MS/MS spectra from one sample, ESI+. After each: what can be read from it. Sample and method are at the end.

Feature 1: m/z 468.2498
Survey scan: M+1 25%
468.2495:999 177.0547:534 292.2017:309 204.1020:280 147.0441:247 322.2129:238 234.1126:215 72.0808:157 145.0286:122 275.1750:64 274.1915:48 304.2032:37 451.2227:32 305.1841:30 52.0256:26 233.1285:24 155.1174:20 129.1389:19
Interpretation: [M+H]+ of C26H33N3O5; a weak lead is COc1cc(C=CC(=O)N(CCCCN)CCCNC(=O)C=Cc2ccc(O)cc2)ccc1O or something close to it. tR 176 s. Energy setting: 30.
Chance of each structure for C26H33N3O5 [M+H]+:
  COc1cc(C=CC(=O)N(CCCCN)CCCNC(=O)C=Cc2ccc(O)cc2)ccc1O 0.24
  COc1cc(C=CC(=O)NCCCCNCCCNC(=O)C=Cc2ccc(O)cc2)ccc1O 0.08
  COc1cc(C=CC(=O)NCCCCN(CCCN)C(=O)C=Cc2ccc(O)cc2)ccc1O 0.03
  not listed 0.65
Assigned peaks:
  72.0808 C4H10N+
  145.0286 C9H5O2+
  147.0441 C9H7O2+
  177.0547 C10H9O3+
  204.1020 C12H14NO2+
  233.1285 C13H17N2O2+
  234.1126 C13H16NO3+
  274.1915 C16H24N3O+
  275.1750 C16H23N2O2+
  292.2017 C16H26N3O2+
  322.2129 C17H28N3O3+
  451.2227 C26H31N2O5+
  468.2495 C26H34N3O5+ (precursor)

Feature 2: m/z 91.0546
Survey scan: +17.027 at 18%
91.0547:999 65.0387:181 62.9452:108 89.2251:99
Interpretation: The ion is C7H7+. Possibly formed in the source. tR 178 s. Energy setting: 30.

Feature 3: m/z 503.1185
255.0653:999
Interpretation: Tentative composition C24H23O12+. tR 179 s. Energy setting: 30.
Chance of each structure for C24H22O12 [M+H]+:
  O=C(O)CC(=O)OCC1OC(Oc2cc(O)c3c(=O)c(-c4ccccc4)coc3c2)C(O)C(O)C1O 0.30
  O=C(O)CC(=O)OC1C(Oc2ccc3c(=O)c(-c4ccc(O)cc4)coc3c2)OC(CO)C(O)C1O 0.06
  Malonyldaidzin, O=C(O)CC(=O)OCC1OC(Oc2ccc3c(=O)c(-c4ccc(O)cc4)coc3c2)C(O)C(O)C1O 0.04
  not listed 0.60
Assigned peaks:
  255.0653 C15H11O4+

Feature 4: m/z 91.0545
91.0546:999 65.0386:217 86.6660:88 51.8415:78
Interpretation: The ion is C7H7+. Possibly formed in the source. tR 185 s. Energy setting: 30.
Assigned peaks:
  65.0386 C5H5+
  91.0546 C7H7+ (precursor)

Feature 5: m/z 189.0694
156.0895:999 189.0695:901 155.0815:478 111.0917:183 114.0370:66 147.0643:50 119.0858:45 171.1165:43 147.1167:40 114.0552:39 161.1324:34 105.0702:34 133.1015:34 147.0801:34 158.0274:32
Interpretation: Tentative composition C7H13N2O2S+. tR 185 s. Energy setting: 30.
Assigned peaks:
  111.0917 C6H11N2+
  114.0370 C5H8NS+
  155.0815 C7H11N2O2+
  189.0695 C7H13N2O2S+ (precursor)

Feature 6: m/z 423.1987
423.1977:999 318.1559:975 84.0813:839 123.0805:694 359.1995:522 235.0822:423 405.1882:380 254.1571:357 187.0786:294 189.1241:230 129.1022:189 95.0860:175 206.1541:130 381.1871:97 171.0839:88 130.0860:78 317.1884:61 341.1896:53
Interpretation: Likely formula C18H34N2O5S2 ([M+H]+, ion C18H35N2O5S2+). tR 186 s. Energy setting: 30.
Assigned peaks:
  84.0813 C5H10N+
  95.0860 C7H11+
  123.0805 C8H11O+
  129.1022 C6H13N2O+
  130.0860 C6H12NO2+
  171.0839 C9H15OS+
  187.0786 C9H15O2S+
  189.1241 C8H17N2O3+
  206.1541 C13H20NO+
  235.0822 C10H19O2S2+
  254.1571 C14H24NOS+
  318.1559 C15H28NO2S2+
  341.1896 C17H29N2O3S+
  359.1995 C17H31N2O4S+
  381.1871 C16H33N2O4S2+
  405.1882 C18H33N2O4S2+
  423.1977 C18H35N2O5S2+ (precursor)

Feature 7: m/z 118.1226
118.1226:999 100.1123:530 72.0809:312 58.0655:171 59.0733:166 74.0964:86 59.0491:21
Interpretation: [M+H]+ of C6H15NO, probably N,N-Diethylethanolamine, CCN(CC)CCO. Class: Organonitrogen compounds. tR 192 s. Energy setting: 30.
Chance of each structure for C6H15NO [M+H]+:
  N,N-Diethylethanolamine, CCN(CC)CCO 0.83
  not listed 0.17
Assigned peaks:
  58.0655 C3H8N+
  59.0491 C3H7O+
  72.0809 C4H10N+
  74.0964 C4H12N+
  100.1123 C6H14N+
  118.1226 C6H16NO+ (precursor)

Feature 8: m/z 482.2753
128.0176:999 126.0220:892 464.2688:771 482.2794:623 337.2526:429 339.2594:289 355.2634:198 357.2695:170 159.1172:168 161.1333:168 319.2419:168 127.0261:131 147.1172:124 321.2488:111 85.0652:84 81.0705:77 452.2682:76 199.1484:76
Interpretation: By mass alone: 159.1172 C12H15+, 147.1172 C11H15+, 85.0652 C5H9O+. The spectrum may be mixed. tR 193 s. Energy setting: 30.

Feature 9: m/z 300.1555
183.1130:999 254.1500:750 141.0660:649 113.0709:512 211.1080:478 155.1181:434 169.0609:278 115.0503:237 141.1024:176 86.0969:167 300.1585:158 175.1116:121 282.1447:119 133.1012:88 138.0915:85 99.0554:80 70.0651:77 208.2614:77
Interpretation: Tentative composition C13H22N3O5+. This spectrum alone may not be enough to confirm it. tR 194 s. Energy setting: 30.
Assigned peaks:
  70.0651 C4H8N+
  86.0969 C5H12N+
  99.0554 C4H7N2O+
  113.0709 C5H9N2O+
  115.0503 C4H7N2O2+
  133.1012 C10H13+
  138.0915 C8H12NO+
  141.0660 C6H9N2O2+
  141.1024 C7H13N2O+
  155.1181 C8H15N2O+
  169.0609 C7H9N2O3+
  175.1116 C12H15O+
  183.1130 C9H15N2O2+
  211.1080 C10H15N2O3+
  254.1500 C12H20N3O3+
  282.1447 C13H20N3O4+
  300.1585 C13H22N3O5+ (precursor)

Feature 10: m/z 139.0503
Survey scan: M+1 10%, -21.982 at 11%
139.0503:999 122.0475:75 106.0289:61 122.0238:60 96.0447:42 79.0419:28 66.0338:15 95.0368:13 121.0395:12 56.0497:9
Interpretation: Tentatively Nicotinamide N-oxide, NC(=O)c1ccc[n+]([O-])c1 (C6H6N2O2, [M+H]+). tR 197 s. Energy setting: 30.
Chance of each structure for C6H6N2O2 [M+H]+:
  Nicotinamide N-oxide, NC(=O)c1ccc[n+]([O-])c1 0.70
  1-oxidopyridin-1-ium-4-carboxamide, NC(=O)c1cc[n+]([O-])cc1 0.10
  oxazepine-7-carboxamide, NC(=O)C1=CC=CC=NO1 0.06
  not listed 0.14
Assigned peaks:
  56.0497 C3H6N+
  66.0338 C4H4N+
  79.0419 C5H5N+•
  95.0368 C5H5NO+•
  96.0447 C5H6NO+
  121.0395 C6H5N2O+
  122.0238 C6H4NO2+
  122.0475 C6H6N2O+•
  139.0503 C6H7N2O2+ (precursor)

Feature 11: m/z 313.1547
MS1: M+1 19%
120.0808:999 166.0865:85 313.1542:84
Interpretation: Likely Phe-Phe, NC(Cc1ccccc1)C(=O)NC(Cc1ccccc1)C(=O)O or a close isomer (C18H20N2O3, [M+H]+). tR 197 s. Energy setting: 30.
Chance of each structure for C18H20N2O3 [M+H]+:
  Phe-Phe, NC(Cc1ccccc1)C(=O)NC(Cc1ccccc1)C(=O)O 0.87
  not listed 0.13
Assigned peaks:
  120.0808 C8H10N+
  166.0865 C9H12NO2+
  313.1542 C18H21N2O3+ (precursor)

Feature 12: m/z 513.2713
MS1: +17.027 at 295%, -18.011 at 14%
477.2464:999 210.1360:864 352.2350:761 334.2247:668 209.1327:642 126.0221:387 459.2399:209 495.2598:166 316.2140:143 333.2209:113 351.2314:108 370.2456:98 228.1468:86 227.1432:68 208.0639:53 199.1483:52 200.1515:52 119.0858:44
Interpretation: The ion is C26H42NO7S+. The selected precursor is its M+1 isotope peak. tR 198 s. Energy setting: 30.

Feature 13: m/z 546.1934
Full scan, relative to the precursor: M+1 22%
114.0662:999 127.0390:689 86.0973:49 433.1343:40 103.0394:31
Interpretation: By mass alone: 127.0390 C6H7O3+, 114.0662 C4H8N3O+. Ranked ion formulas (unconfirmed): C22H32N3O13+ (75% of fragment height). tR 198 s. Energy setting: 30.

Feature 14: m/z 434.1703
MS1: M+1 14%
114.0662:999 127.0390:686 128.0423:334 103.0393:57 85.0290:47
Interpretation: By mass alone: 127.0390 C6H7O3+, 114.0662 C4H8N3O+, 103.0393 C4H7O3+. tR 200 s. Energy setting: 30.

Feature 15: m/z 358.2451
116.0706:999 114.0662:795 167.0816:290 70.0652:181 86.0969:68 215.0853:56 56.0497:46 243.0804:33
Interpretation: Ranked ion formulas (unconfirmed): C16H32N5O4+ (85% of fragment height). The first would be C16H31N5O4 as [M+H]+. Assuming C16H32N5O4+: main product ions: 167.0816 C8H11N2O2+, 116.0706 C5H10NO2+, 114.0662 C4H8N3O+, 86.0969 C5H12N+, 70.0652 C4H8N+, 56.0497 C3H6N+. The spectrum may be mixed. tR 200 s. Energy setting: 30.

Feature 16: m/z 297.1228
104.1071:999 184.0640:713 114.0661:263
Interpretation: By mass alone: 114.0661 C4H8N3O+, 104.1071 C5H14NO+. Ranked ion formulas (unconfirmed): C12H18ClN6O+ (90% of fragment height). tR 200 s. Energy setting: 30.

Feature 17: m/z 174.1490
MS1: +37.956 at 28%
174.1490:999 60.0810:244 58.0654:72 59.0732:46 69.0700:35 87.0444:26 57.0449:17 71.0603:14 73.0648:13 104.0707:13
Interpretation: Likely formula C9H19NO2 ([M+H]+, ion C9H20NO2+). Class: Carboxylic acids and derivatives. tR 205 s. Energy setting: 30.
Chance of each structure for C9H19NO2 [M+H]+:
  3-methyl-2-(trimethylammonio)pentanoate, CCC(C)C(C(=O)[O-])[N+](C)(C)C 0.17
  [(1S)-1-carboxy-3-methylbutyl]-trimethylazanium, CC(C)CC(C(=O)[O-])[N+](C)(C)C 0.11
  not listed 0.72
Assigned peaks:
  58.0654 C3H8N+
  60.0810 C3H10N+
  69.0700 C5H9+
  73.0648 C4H9O+
  87.0444 C4H7O2+
  104.0707 C4H10NO2+
  174.1490 C9H20NO2+ (precursor)

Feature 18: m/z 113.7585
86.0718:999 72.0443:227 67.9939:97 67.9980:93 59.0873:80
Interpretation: No annotation. The spectrum may be mixed. tR 206 s. Energy setting: 30.

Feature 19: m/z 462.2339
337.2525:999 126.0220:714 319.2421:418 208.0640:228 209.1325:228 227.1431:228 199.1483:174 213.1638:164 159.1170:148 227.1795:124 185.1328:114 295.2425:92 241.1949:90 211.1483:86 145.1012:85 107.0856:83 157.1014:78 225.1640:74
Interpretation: By mass alone: 159.1170 C12H15+, 157.1014 C12H13+, 145.1012 C11H13+, 107.0856 C8H11+. The spectrum may be mixed. tR 207 s. Energy setting: 30.

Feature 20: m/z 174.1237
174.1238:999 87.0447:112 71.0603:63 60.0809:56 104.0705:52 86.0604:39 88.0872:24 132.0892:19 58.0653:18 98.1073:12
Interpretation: Likely formula C7H15N3O2 ([M+H]+, ion C7H16N3O2+). tR 219 s. Energy setting: 30.
Chance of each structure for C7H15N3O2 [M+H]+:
  4-[[amino(dimethylamino)methylidene]amino]butanoic acid, CN(C)C(N)=NCCCC(=O)O 0.13
  not listed 0.87
Assigned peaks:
  58.0653 C3H8N+
  60.0809 C3H10N+
  71.0603 C3H7N2+
  86.0604 C4H8NO+
  87.0447 C4H7O2+
  88.0872 C3H10N3+
  104.0705 C4H10NO2+
  174.1238 C7H16N3O2+ (precursor)

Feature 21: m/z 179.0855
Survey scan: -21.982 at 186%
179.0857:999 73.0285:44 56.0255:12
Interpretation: The ion is C14H11+. Possibly formed in the source. tR 222 s. Energy setting: 30.

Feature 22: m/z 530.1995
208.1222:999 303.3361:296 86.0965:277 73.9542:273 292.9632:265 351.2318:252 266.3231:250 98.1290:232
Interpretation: By mass alone: 86.0965 C5H12N+. Ranked ion formulas (unconfirmed): C25H33NNaO10+ (44% of fragment height). The spectrum may be mixed. tR 225 s. Energy setting: 30.

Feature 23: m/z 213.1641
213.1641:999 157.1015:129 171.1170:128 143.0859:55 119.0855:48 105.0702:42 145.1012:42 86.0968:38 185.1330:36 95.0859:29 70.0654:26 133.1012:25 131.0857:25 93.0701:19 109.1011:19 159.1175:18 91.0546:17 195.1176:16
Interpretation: Losses from the precursor: C2H4 to 185.1330, C3H6 to 171.1170, C4H8 to 157.1015, C5H8 to 145.1012. By mass alone: 171.1170 C13H15+, 157.1015 C12H13+, 145.1012 C11H13+, 143.0859 C11H11+, 133.1012 C10H13+, 131.0857 C10H11+, 119.0855 C9H11+, 109.1011 C8H13+, 105.0702 C8H9+, 95.0859 C7H11+, 93.0701 C7H9+, 91.0546 C7H7+. tR 226 s. Energy setting: 30.

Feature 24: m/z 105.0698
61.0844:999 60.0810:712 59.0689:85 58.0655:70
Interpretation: The ion is C8H9+. A better scan would help confirm this. The spectrum may be mixed. tR 228 s. Energy setting: 30.

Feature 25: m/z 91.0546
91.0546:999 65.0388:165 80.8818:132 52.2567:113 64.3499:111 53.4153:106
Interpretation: The ion is C7H7+. Possibly formed in the source. tR 229 s. Energy setting: 30.

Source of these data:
Mass spectrometer: Thermo Q Exactive HF hybrid Orbitrap
Study design: Mice of the genetically resistant CBA/J strain were switched for two days to a free L-amino acid diet, a casein diet or vivarium chow, without infection. Small intestinal content metabolomics asks how dietary amino acids change the gut metabolome that supports Salmonella Typhimurium colonization.
Preparation in this study: Intestinal content lysed in acetonitrile/methanol/ammonium bicarbonate, protein precipitated with methanol, MTBE liquid-liquid extraction, hydrophilic phase analysed by HILIC ( XBridge BEH Amide) on Q Exactive HF, positive mode.
Run type: pooled QC
Run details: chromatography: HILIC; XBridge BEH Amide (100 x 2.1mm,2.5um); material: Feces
Title: Short-term alterations in dietary amino acids override host genetic susceptibility and reveal mechanisms of Salmonella Typhimurium small intestine colonization
Repository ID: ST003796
